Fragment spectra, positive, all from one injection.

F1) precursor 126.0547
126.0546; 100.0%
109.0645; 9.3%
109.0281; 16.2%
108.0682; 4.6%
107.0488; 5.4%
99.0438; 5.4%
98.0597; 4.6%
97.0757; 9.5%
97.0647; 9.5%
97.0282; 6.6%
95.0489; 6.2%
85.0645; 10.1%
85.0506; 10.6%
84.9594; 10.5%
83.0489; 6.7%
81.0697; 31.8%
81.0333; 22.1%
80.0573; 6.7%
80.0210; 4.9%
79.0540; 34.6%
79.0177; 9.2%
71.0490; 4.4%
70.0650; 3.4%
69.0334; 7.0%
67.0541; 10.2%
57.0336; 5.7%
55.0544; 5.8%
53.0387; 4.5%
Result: Ion formula C6H8NO2+; adduct and structure open. Retention 32 s.

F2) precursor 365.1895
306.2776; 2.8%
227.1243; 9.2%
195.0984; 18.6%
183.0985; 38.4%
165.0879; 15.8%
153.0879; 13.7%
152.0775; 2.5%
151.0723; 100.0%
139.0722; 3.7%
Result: No formula scored well. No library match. Retention 32 s.

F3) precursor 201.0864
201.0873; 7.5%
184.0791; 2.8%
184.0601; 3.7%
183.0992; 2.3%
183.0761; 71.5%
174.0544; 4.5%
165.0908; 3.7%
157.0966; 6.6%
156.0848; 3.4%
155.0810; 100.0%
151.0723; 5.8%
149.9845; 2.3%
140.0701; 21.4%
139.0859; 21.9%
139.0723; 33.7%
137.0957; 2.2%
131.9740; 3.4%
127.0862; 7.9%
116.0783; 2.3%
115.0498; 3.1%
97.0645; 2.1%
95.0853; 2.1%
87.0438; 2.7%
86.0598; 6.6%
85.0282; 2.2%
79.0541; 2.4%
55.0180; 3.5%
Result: Ion C8H13N2O4+, likely [M+H]+ of C8H12N2O4; structure open. (p = 0.76). Retention 33 s.
Peak formulas, by exact mass: m/z 86.0598 C4H8NO+; m/z 127.0862 C6H11N2O+; m/z 139.0859 C7H11N2O+; m/z 140.0701 C7H10NO2+; m/z 155.0810 C7H11N2O2+; m/z 157.0966 C7H13N2O2+; m/z 183.0761 C8H11N2O3+; m/z 201.0873 precursor

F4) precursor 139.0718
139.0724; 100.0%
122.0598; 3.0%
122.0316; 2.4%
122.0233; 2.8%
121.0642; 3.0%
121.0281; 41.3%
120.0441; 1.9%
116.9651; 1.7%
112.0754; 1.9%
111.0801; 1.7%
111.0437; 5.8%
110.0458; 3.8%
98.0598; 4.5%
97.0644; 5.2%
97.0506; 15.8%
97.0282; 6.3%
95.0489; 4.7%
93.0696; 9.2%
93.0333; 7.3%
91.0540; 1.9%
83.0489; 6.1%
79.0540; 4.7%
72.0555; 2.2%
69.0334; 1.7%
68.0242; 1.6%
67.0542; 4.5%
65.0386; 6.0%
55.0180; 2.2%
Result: Ion formula C4H7N6+; adduct and structure open. A better scan would help confirm this. Retention 32 s.

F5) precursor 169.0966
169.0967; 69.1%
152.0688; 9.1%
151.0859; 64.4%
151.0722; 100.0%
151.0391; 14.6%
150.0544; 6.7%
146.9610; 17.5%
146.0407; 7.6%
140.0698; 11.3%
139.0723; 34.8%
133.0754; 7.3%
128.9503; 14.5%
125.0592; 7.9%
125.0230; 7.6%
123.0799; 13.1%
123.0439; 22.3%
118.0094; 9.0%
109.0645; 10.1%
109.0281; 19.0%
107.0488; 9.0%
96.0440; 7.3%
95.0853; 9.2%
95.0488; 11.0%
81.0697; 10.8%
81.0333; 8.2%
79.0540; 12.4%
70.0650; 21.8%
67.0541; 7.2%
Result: Best ion formula, uncertain: C8H13N2O2+. Retention 31 s.

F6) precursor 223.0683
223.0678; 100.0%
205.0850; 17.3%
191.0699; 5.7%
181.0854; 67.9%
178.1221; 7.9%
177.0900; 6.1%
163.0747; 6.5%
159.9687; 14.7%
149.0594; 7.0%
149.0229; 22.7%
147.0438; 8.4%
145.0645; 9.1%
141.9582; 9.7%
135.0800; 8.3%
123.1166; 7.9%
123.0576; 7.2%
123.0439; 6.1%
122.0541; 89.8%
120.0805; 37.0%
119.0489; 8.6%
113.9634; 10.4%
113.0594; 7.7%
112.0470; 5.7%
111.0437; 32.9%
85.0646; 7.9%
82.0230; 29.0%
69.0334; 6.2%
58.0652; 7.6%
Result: Ion formula C8H12N2NaO4+; adduct and structure open. Another ion of the same compound would help confirm this. Retention 33 s.

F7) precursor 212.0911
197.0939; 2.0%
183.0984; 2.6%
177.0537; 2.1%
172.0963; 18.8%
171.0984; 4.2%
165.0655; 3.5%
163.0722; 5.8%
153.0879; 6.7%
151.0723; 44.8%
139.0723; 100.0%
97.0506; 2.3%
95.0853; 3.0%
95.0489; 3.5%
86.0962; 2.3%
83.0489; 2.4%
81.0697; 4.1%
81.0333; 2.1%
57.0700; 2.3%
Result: Ion formula C10H14NO4+; adduct and structure open. A better scan would help confirm this. Much of the strong signal is not assigned to this ion. Retention 34 s.

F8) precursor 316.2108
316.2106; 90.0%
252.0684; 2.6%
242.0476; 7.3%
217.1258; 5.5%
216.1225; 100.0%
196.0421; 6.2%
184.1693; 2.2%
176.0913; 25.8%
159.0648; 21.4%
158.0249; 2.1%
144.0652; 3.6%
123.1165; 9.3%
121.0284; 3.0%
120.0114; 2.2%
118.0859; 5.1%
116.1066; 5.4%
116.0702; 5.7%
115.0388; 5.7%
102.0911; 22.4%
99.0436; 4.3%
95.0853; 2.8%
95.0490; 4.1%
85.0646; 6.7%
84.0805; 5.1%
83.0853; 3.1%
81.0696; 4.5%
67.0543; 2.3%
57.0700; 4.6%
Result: Tentatively COC(=O)CCC(=O)OCCN1C(C)(C)CC(O)CC1(C)C (C16H29NO5, [M+H]+). (p = 0.63). Retention 34 s.
Peak formulas, by exact mass: m/z 57.0700 C4H9+; m/z 81.0696 C6H9+; m/z 84.0805 C5H10N+; m/z 85.0646 C5H9O+; m/z 95.0490 C6H7O+; m/z 99.0436 C5H7O2+; m/z 102.0911 C5H12NO+; m/z 115.0388 C5H7O3+; m/z 116.0702 C5H10NO2+; m/z 116.1066 C6H14NO+; m/z 118.0859 C5H12NO2+; m/z 123.1165 C9H15+; m/z 159.0648 C7H11O4+; m/z 176.0913 C7H14NO4+; m/z 216.1225 C10H18NO4+; m/z 316.2106 precursor
Chance of each structure for C16H29NO5 [M+H]+: COC(=O)CCC(=O)OCCN1C(C)(C)CC(O)CC1(C)C (0.63); C=C(CC(=O)OC)OOCCN1C(C)(C)CC(O)CC1(C)C (0.06); COC(=O)CCC(=O)OCCN1C(C)(C)CCC(O)C1(C)C (0.03); not listed (0.28)

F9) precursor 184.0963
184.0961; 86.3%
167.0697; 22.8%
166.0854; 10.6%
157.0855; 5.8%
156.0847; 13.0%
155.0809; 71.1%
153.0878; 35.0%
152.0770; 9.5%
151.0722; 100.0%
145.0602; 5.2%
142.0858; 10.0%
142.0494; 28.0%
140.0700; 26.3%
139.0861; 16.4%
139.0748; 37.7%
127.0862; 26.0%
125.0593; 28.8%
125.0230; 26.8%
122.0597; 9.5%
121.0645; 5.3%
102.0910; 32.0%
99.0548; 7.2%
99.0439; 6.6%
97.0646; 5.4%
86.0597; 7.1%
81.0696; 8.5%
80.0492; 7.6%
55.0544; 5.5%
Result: Best ion formula, uncertain: C9H14NO3+. Retention 34 s.

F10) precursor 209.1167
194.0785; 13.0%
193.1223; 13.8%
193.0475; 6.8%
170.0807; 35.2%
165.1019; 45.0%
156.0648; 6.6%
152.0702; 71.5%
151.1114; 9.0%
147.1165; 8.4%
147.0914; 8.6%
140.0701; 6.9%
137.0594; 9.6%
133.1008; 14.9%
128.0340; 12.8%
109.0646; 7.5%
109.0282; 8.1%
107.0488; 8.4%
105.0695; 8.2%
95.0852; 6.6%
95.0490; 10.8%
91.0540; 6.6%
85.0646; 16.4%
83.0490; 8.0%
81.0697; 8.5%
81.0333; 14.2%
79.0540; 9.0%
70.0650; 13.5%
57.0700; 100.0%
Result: Fragments with one fitting formula: 165.1019 C9H13N2O+, 152.0702 C8H10NO2+, 151.1114 C10H15O+, 147.1165 C11H15+, 147.0914 C9H11N2+, 140.0701 C7H10NO2+, 137.0594 C8H9O2+, 133.1008 C10H13+, 109.0646 C7H9O+, 109.0282 C6H5O2+, 107.0488 C7H7O+, 105.0695 C8H9+, 95.0852 C7H11+, 95.0490 C6H7O+, 91.0540 C7H7+, 85.0646 C5H9O+, 83.0490 C5H7O+, 81.0697 C6H9+, 81.0333 C5H5O+, 79.0540 C6H7+, 70.0650 C4H8N+, 57.0700 C4H9+. No formula scored well. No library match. Retention 29 s.

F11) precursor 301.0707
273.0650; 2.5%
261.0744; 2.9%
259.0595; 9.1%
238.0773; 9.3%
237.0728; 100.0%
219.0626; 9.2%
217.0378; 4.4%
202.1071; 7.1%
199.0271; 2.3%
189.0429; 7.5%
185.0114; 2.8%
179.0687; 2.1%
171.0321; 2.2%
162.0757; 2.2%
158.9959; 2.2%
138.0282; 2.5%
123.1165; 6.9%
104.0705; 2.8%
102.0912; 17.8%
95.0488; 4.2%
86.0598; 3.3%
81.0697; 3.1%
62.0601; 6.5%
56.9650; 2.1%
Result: Fragments with one fitting formula: 102.0912 C5H12NO+, 62.0601 C2H8NO+. No formula scored well. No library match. Retention 30 s.

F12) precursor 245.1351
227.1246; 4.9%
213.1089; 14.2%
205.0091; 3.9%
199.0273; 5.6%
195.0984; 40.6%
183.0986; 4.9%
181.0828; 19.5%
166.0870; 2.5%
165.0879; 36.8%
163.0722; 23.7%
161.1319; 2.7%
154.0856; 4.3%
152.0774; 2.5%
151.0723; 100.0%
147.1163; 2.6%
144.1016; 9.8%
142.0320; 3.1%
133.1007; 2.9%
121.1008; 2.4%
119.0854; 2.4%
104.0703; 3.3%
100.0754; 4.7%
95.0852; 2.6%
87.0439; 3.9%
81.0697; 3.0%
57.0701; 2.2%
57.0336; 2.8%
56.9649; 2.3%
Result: Best ion formula, uncertain: C8H17N6O3+. A better scan would help confirm this. (p = 0.65). Retention 32 s.
Peak formulas, by exact mass: m/z 100.0754 C5H10NO+; m/z 163.0722 C6H7N6+; m/z 165.0879 C6H9N6+; m/z 181.0828 C6H9N6O+; m/z 183.0986 C6H11N6O+; m/z 195.0984 C7H11N6O+; m/z 213.1089 C7H13N6O2+; m/z 227.1246 C8H15N6O2+
Chance of each structure for C8H16N6O3 [M+H]+: COCNc1nc(NCO)nc(NCOC)n1 (0.25); COCN(COC)c1nc(N)nc(NCO)n1 (0.11); not listed (0.64)

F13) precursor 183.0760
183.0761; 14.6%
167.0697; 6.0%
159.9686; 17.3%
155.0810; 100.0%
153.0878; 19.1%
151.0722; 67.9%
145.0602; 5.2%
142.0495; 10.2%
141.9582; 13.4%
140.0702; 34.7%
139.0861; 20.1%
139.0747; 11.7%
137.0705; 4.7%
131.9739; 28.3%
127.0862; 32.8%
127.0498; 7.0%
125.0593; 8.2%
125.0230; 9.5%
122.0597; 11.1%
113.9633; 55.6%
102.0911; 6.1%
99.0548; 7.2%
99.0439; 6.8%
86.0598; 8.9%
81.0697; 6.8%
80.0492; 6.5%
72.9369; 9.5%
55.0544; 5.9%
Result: Tentatively 4-(3-methyl-2,5-dioxoimidazolidin-1-yl)butanoic acid, CN1CC(=O)N(CCCC(=O)O)C1=O or a related isomer (C8H12N2O4, [M+H-H2O]+). Retention 35 s.

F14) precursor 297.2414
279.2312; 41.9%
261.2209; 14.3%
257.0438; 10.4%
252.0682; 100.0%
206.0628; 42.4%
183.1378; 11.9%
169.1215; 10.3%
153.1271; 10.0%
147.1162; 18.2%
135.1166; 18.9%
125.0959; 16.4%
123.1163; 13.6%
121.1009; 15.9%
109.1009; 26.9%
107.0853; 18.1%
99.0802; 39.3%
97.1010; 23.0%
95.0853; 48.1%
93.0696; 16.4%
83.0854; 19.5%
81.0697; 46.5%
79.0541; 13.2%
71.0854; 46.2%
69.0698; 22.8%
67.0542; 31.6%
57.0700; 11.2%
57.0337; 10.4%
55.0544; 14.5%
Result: Ion formula C18H33O3+; adduct and structure open. (p = 1.00). Retention 33 s.
Peak formulas, by exact mass: m/z 55.0544 C4H7+; m/z 57.0337 C3H5O+; m/z 57.0700 C4H9+; m/z 67.0542 C5H7+; m/z 69.0698 C5H9+; m/z 71.0854 C5H11+; m/z 79.0541 C6H7+; m/z 81.0697 C6H9+; m/z 83.0854 C6H11+; m/z 93.0696 C7H9+; m/z 95.0853 C7H11+; m/z 97.1010 C7H13+; m/z 99.0802 C6H11O+; m/z 107.0853 C8H11+; m/z 109.1009 C8H13+; m/z 121.1009 C9H13+; m/z 123.1163 C9H15+; m/z 125.0959 C8H13O+; m/z 135.1166 C10H15+; m/z 147.1162 C11H15+; m/z 153.1271 C10H17O+; m/z 169.1215 C10H17O2+; m/z 183.1378 C11H19O2+; m/z 261.2209 C18H29O+; m/z 279.2312 C18H31O2+

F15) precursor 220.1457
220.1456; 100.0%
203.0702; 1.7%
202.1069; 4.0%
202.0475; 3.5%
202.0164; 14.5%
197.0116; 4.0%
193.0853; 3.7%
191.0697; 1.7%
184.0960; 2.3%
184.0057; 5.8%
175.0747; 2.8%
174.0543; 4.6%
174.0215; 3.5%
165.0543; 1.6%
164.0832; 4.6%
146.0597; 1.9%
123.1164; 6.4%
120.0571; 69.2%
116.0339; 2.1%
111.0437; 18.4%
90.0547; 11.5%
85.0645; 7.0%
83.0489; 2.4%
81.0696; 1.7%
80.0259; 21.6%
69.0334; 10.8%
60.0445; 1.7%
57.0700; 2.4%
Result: Ion C11H23ClNO+, likely [M+H]+ of C11H22ClNO; structure open. (p = 0.73). Retention 29 s.
Peak formulas, by exact mass: m/z 69.0334 C4H5O+; m/z 80.0259 C2H7ClN+; m/z 85.0645 C5H9O+; m/z 120.0571 C5H11ClN+; m/z 123.1164 C9H15+; m/z 164.0832 C7H15ClNO+; m/z 220.1456 precursor
Chance of each structure for C11H22ClNO [M+H]+: CC1(C)CC(O)CC(C)(C)N1CCCl (in silico) (0.13); not listed (0.87)

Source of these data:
Source: Alternaria
Acquired on: Q Exactive
Study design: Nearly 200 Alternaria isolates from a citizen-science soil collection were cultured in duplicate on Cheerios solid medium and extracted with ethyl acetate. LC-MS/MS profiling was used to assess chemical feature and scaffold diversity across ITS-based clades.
Time: 3 weeks
Material: fungal culture extract
Method: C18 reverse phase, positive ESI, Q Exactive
Extract: ethyl acetate
Project: Chemical and Genetic Fungal Diversity
Repository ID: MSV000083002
